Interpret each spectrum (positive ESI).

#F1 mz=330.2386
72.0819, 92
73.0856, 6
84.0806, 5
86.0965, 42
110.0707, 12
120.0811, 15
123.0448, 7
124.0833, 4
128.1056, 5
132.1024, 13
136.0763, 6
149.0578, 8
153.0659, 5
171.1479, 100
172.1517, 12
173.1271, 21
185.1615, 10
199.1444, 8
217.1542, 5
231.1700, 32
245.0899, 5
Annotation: Likely formula C16H31N3O4 ([M+H]+, ion C16H32N3O4+). Confidence 0.94. Retention time: 227 s.
Assigned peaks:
231.1700 C11H23N2O3+
217.1542 C10H21N2O3+
199.1444 C10H19N2O2+
173.1271 C8H17N2O2+
171.1479 C9H19N2O+
153.0659 C7H9N2O2+
132.1024 C6H14NO2+
128.1056 C7H14NO+
120.0811 C8H10N+
110.0707 C5H8N3+
86.0965 C5H12N+
84.0806 C5H10N+
Possible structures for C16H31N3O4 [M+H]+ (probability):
Val-Val-Leu, CC(C)CC(NC(=O)C(NC(=O)C(N)C(C)C)C(C)C)C(=O)O, p=0.29
Val-Val-Ile, CCC(C)C(NC(=O)C(NC(=O)C(N)C(C)C)C(C)C)C(=O)O, p=0.18
something else, p=0.53

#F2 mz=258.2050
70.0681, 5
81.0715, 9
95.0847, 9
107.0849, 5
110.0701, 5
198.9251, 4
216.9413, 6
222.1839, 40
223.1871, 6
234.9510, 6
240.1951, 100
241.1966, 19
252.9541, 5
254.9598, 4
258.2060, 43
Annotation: Likely formula C14H27NO3 ([M+H]+, ion C14H28NO3+). This scan alone may not settle the call. Confidence 0.86. Retention time: 230 s.
Assigned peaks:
258.2060 C14H28NO3+ precursor
240.1951 C14H26NO2+
222.1839 C14H24NO+
107.0849 C8H11+
95.0847 C7H11+
Possible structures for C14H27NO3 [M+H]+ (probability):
CC1NC(CCCCCCCC(=O)O)CCC1O, p=0.10
something else, p=0.90

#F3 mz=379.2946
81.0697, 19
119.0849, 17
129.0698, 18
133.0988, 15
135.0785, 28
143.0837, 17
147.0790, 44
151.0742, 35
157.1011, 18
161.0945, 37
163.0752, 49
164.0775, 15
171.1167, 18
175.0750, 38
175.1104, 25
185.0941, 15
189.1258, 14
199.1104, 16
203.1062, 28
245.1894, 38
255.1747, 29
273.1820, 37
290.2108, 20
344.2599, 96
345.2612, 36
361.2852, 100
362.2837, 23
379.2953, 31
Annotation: Ion formula probably C22H39N2O3+. Confidence 0.54. Retention time: 327 s.
Assigned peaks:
379.2953 C22H39N2O3+ precursor
361.2852 C22H37N2O2+
290.2108 C18H28NO2+
245.1894 C17H25O+
203.1062 C13H15O2+
199.1104 C14H15O+
189.1258 C13H17O+
185.0941 C13H13O+
175.1104 C12H15O+
175.0750 C11H11O2+
171.1167 C13H15+
163.0752 C10H11O2+
161.0945 C11H13O+
157.1011 C12H13+
151.0742 C9H11O2+
147.0790 C10H11O+
143.0837 C11H11+
129.0698 C10H9+
119.0849 C9H11+
81.0697 C6H9+

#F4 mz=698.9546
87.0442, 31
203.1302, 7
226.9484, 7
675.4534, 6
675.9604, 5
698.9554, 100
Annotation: Likely siloxane background ion. This scan alone may not settle the call. Confidence 0.80. Retention time: 589 s.

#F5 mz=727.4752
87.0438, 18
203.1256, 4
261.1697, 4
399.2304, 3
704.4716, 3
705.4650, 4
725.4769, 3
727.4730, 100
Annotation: Fragments with one fitting formula: 87.0438 C4H7O2+. Tentative formulas, best first: C36H72O12P+ 0.13; C43H67O9+ 0.11. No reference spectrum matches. Retention time: 596 s.

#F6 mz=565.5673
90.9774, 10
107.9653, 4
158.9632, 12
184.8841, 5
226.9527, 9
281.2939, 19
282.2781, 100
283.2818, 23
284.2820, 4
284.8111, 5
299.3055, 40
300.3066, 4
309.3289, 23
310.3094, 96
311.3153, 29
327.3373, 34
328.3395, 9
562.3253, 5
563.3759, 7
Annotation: [M+H]+ of C36H72N2O2; probably N-[2-(hexadecanoylamino)ethyl]octadecanamide, CCCCCCCCCCCCCCCCCC(=O)NCCNC(=O)CCCCCCCCCCCCCCC or a near isomer. Confidence 0.72. Retention time: 636 s.
Assigned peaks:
327.3373 C20H43N2O+
310.3094 C20H40NO+
299.3055 C18H39N2O+
282.2781 C18H36NO+
281.2939 C18H37N2+
Possible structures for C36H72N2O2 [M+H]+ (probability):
N-[2-(hexadecanoylamino)ethyl]octadecanamide, CCCCCCCCCCCCCCCCCC(=O)NCCNC(=O)CCCCCCCCCCCCCCC, p=0.72
something else, p=0.28

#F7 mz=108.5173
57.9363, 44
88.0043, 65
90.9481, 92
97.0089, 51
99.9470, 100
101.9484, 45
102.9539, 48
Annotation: Likely inorganic or metal-containing ion. This scan alone may not settle the call. Confidence 0.59. Retention time: 740 s.

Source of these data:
Organism: Mus musculus
Acquired on: maXis
Study design: Mouse samples analysed by C18 reversed-phase LC-MS/MS in 96-well plate format as part of a SEED project.
Preparation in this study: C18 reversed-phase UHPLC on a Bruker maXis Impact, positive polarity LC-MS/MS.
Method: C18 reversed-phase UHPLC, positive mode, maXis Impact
Dataset: SEED - select analysis files
Repository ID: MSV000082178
